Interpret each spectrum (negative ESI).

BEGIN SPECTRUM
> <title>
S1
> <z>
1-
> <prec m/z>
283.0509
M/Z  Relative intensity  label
57.9757  100  CNS-
59.0139  8  C2H3O2-
61.9884  5
113.0357  4  C4H5N2O2-
201.0255  10
END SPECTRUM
Best ion formula, uncertain: C10H11N4O4S-. Confidence 0.52. The spectrum may be mixed. Observed at 4.0 min. Energy setting: 77.

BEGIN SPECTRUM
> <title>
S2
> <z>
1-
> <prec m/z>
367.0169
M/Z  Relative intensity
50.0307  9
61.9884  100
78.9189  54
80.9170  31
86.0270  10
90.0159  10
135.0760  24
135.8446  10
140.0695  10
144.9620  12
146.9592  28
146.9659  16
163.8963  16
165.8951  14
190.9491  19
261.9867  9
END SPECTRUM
Reads as inorganic or metal-containing ion. Confidence 0.65. Observed at 1.1 min. Energy setting: 77.

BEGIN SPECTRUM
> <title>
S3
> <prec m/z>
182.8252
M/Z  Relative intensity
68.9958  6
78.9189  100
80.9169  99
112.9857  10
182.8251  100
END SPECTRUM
Reads as inorganic or metal-containing ion. Confidence 0.80. Observed at 1.2 min. Energy setting: 77.

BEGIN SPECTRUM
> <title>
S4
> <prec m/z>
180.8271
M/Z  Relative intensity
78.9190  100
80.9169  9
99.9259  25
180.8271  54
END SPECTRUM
Reads as inorganic or metal-containing ion. Confidence 0.80. Observed at 1.2 min. Energy setting: 77.

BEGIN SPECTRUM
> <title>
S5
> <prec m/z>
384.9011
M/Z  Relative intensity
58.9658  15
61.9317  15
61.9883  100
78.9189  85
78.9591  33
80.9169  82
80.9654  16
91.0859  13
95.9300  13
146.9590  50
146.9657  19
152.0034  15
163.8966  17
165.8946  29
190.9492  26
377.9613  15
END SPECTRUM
Reads as inorganic or metal-containing ion. Confidence 0.65. Observed at 1.2 min. Energy setting: 77.

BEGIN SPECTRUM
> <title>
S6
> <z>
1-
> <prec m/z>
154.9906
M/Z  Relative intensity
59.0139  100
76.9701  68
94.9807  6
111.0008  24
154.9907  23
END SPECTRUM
Likely formula C7H5ClO2 ([M-H]-, ion C7H4ClO2-). The spectrum may be mixed. Observed at 2.1 min. Energy setting: 77.

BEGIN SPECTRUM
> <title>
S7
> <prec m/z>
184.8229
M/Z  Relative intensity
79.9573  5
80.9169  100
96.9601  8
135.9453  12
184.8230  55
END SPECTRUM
Reads as inorganic or metal-containing ion. Confidence 0.65. Observed at 1.2 min. Energy setting: 77.

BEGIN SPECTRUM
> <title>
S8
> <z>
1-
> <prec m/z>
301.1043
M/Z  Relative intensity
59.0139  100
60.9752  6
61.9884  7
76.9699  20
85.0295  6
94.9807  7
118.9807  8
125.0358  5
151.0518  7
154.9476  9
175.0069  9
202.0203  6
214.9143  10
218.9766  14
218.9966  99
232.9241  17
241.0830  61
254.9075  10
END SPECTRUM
Ion formula C12H17N2O7-; adduct and structure open. Much of the strong signal is not assigned to this ion. Observed at 2.0 min. Energy setting: 77.

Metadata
Organism: Mus musculus
Instrument: Thermo orbitrap exploris 240
Genotype: MBC knockout
Material: differentiated brown adipocytes
Time: 2 h
Treatment: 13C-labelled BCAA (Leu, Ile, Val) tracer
Run details: Cell; chromatography: HILIC; ACQUITY UPLC BEH Amide (100 × 2.1mm, 1.7um)
Dataset: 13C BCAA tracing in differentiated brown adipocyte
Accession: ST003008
